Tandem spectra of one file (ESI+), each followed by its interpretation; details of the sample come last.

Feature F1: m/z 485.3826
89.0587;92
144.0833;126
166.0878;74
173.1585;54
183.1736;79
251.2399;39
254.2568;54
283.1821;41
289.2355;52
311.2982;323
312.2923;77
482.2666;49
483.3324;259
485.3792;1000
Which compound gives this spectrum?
Tentative composition C28H53O6+. A better scan would help confirm this. tR 477 s.

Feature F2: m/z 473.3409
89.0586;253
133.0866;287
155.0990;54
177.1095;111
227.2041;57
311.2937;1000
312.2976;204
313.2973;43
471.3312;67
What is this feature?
By mass alone: 89.0586 C4H9O2+. Formula: undetermined. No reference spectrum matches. tR 474 s.

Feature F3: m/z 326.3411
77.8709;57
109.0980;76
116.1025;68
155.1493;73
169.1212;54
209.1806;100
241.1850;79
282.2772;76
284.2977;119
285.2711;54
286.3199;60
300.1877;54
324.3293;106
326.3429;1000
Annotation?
Tentative composition C21H44NO+. A better scan would help confirm this. tR 497 s.

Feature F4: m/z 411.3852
95.0827;72
99.1165;72 C7H15+
107.9654;47
109.1014;1000 C8H13+
121.0682;62
163.1498;72
239.1497;72
267.2623;75
289.2554;80
333.3254;54
393.3365;57
393.3649;90
394.3913;72
409.3411;47
What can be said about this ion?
Ion formula C26H51O3+; adduct and structure open. A better scan would help confirm this. Estimated probability 0.95. tR 500 s.

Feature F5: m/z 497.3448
87.0443;60 C4H7O2+
89.0603;193
133.0848;335
164.1052;61
177.1128;78
227.2001;83 C14H27O2+
311.2939;740 C20H39O2+ loss of C8H10O5
312.2906;62
494.3110;174
494.5674;105
494.8161;140
495.3286;85
495.5681;139
497.3438;1000 C28H49O7+ precursor
Best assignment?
Tentative composition C28H49O7+. A better scan would help confirm this. Estimated probability 0.74. tR 471 s.

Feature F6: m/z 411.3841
81.0706;44 C6H9+
109.0756;75
109.1005;1000 C8H13+
110.1044;105
123.1148;47
127.1115;162 C8H15O+
268.2752;95
350.3497;55
393.3669;57
Annotation?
Ion formula C26H51O3+; adduct and structure open. A better scan would help confirm this. Estimated probability 0.96. tR 502 s.
Ranked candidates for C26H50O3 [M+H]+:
4-(oxolan-2-yl)butan-2-yl octadecanoate, CCCCCCCCCCCCCCCCCC(=O)OC(C)CCC1CCCO1: 0.09
6-(oxiran-2-yl)hexyl octadecanoate, CCCCCCCCCCCCCCCCCC(=O)OCCCCCCC1CO1: 0.03
not listed: 0.88

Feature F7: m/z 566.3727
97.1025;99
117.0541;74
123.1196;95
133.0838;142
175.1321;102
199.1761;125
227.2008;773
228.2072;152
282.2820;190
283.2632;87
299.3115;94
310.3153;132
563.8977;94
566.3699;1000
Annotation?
By mass alone: 117.0541 C5H9O3+. Formula: undetermined. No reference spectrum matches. tR 517 s.

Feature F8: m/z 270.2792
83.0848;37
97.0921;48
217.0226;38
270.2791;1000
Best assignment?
Ion formula C17H36NO+; adduct and structure open. tR 486 s.

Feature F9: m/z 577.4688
86.0586;110
137.1326;79 C10H17+
147.1184;60
227.1975;99
249.2589;72
277.2162;60 C18H29O2+
339.3253;1000 C22H43O2+
340.3306;203
341.3303;108
405.3688;74
559.4696;223
560.4641;95
575.3715;72
577.4706;115 C32H65O8+ precursor
What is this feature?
Tentative composition C32H65O8+. A better scan would help confirm this. Estimated probability 0.90. tR 518 s.
Ranked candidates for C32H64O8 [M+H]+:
CCCCCCCCCCCCCCCCCC(=O)OCCCCOCCOCCOCCOCCOCCO: 0.17
CCCCCCCCC=CCCCCCCCCOCCOCCOCCOCCOCCOCCOCCO: 0.03
not listed: 0.80

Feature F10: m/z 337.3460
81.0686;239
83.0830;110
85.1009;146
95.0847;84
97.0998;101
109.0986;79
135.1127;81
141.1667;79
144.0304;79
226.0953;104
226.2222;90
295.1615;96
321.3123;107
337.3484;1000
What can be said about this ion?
By mass alone: 95.0847 C7H11+, 85.1009 C6H13+. Formula: undetermined. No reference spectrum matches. tR 519 s.

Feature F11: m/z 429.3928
95.0919;59
107.0866;58
109.1009;1000 C8H13+
127.1097;195
153.0938;50
267.2723;49
393.3665;133
411.3855;67
427.2967;101
What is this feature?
Ion formula C26H53O4+; adduct and structure open. A better scan would help confirm this. Estimated probability 0.91. tR 502 s.

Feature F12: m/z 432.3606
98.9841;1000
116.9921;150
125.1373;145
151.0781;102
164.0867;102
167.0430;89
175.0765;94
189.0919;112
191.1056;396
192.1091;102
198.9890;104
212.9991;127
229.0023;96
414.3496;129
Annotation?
Mass differences fit H2O to 414.3496. Formula: undetermined. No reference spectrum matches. tR 505 s.

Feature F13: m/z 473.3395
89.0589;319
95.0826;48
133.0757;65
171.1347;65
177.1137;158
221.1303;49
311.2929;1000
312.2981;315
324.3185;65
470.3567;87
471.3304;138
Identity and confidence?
By mass alone: 89.0589 C4H9O2+. Formula: undetermined. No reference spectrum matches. tR 473 s.

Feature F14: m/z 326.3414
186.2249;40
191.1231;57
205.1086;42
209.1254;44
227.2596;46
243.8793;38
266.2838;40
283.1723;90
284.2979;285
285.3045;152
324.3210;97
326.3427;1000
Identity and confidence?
Ion formula C21H44NO+; adduct and structure open. A better scan would help confirm this. tR 504 s.

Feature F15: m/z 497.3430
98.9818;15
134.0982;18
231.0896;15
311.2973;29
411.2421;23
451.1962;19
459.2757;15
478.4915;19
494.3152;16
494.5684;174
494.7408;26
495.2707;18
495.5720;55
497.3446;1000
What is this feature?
Tentative composition C26H50NaO7+. This ion alone may not settle the call. tR 482 s.

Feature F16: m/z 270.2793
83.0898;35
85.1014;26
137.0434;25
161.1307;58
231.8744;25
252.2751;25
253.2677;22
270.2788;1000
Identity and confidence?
Ion formula C17H36NO+; adduct and structure open. tR 491 s.

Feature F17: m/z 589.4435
87.0438;469 C4H7O2+
99.0811;344 C6H11O+
101.0980;176
115.0743;218 C6H11O2+
115.1120;450 C7H15O+
116.1136;193
117.0900;1000 C6H13O2+
173.1245;131
173.1563;330
175.1321;469 C9H19O3+
176.1401;162
233.1720;168
310.3131;154
587.4155;154
What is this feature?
Tentative composition C36H61O6+. A better scan would help confirm this. Estimated probability 0.68. tR 519 s.

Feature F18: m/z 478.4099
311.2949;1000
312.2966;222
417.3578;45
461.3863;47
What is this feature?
Ion formula C26H56NO6+; adduct and structure open. Much of the strong signal is not assigned to this ion. tR 490 s.

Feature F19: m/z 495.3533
87.0414;59
89.0593;120
102.0691;46
109.1014;80 C8H13+
133.0852;225
155.0984;44
177.1116;128
221.1408;96
311.2950;1000 C20H39O2+ loss of C4H13N2O4P
312.2979;323
493.3417;41
Annotation?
Tentative composition C24H52N2O6P+. A better scan would help confirm this. Estimated probability 0.71. tR 472 s.

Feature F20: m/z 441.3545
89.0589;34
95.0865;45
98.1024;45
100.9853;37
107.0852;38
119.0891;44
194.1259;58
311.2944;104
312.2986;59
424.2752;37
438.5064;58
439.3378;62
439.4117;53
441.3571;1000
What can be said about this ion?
Tentative composition C26H49O5+. A better scan would help confirm this. tR 477 s.

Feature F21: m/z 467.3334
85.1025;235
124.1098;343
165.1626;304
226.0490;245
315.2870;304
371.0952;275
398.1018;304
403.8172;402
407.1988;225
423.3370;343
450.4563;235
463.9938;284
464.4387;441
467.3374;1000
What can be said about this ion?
Tentative composition C27H47O6+. A better scan would help confirm this. tR 509 s.

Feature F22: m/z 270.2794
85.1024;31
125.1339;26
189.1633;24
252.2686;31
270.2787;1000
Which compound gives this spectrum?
Ion formula C17H36NO+; adduct and structure open. A better scan would help confirm this. tR 492 s.

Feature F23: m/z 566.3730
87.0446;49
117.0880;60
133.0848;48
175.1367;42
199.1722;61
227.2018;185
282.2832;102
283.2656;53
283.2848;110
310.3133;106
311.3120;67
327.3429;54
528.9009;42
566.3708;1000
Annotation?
By mass alone: 87.0446 C4H7O2+. Formula: undetermined. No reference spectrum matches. tR 517 s.

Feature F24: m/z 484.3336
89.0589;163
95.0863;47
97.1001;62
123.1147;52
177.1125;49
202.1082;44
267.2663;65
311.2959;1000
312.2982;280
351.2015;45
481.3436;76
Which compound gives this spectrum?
By mass alone: 97.1001 C7H13+, 89.0589 C4H9O2+. Formula: undetermined. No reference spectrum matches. tR 475 s.

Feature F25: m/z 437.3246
98.9832;316
116.9950;14
119.0041;20
159.0792;14 C11H11O+
162.1297;19
227.2033;29
267.1757;14
269.0300;14
307.2178;14
385.2212;15
419.2953;15
437.3254;1000 C24H46NaO5+ precursor
Annotation?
Tentative composition C24H46NaO5+. This ion alone may not settle the call. Estimated probability 0.61. tR 464 s.

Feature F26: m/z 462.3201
89.0586;257
109.1003;77 C8H13+
133.0845;239
151.0352;58
171.1472;58
177.1140;153
188.1039;155
254.1412;61
267.2677;268 C18H35O+ loss of C9H9NO4
270.0074;72
311.2543;53
311.2946;1000 C20H39O2+ loss of C7H5NO3
312.2948;109
339.2820;58
Which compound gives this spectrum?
Tentative composition C27H44NO5+. A better scan would help confirm this. Estimated probability 0.80. tR 476 s.
Ranked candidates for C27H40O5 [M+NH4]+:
CC1CCC2(OC1)OC1CC3C4CCC5CC(O)CCC5(C)C4C(=O)C(=O)C3(C)C1C2C: 0.10
CC1COC2(OC3CC4C5CCC6CC(O)CCC6(C)C5CC(=O)C4(C)C3C2C)C(=O)C1: 0.08
Nummularogenin, CC1CCC2(OC1)OC1CC3C4CCC5CC(O)C(=O)CC5(C)C4CC(=O)C3(C)C1C2C: 0.05
Kammogenin, CC1CCC2(OC1)OC1CC3C4CC=C5CC(O)C(O)CC5(C)C4CC(=O)C3(C)C1C2C: 0.05
not listed: 0.72

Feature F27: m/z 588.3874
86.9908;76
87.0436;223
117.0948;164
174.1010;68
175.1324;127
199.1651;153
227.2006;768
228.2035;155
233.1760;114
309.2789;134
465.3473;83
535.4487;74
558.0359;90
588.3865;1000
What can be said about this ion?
By mass alone: 87.0436 C4H7O2+. Formula: undetermined. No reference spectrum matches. tR 515 s.

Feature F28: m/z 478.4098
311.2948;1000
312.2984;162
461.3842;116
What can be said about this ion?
Ion formula C26H56NO6+; adduct and structure open. Much of the strong signal is not assigned to this ion. tR 488 s.

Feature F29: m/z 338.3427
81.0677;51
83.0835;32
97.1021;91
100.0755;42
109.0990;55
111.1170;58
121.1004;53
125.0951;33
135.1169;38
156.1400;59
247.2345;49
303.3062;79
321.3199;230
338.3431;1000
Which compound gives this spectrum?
Ion formula C22H44NO+; adduct and structure open. tR 500 s.

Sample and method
Species: Homo sapiens
Acquired on: maXis
Study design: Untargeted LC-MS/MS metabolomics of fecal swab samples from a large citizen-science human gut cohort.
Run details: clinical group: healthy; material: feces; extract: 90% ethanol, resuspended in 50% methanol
Data set: AmericanGut3K dataset
Tags: Fecal
Repository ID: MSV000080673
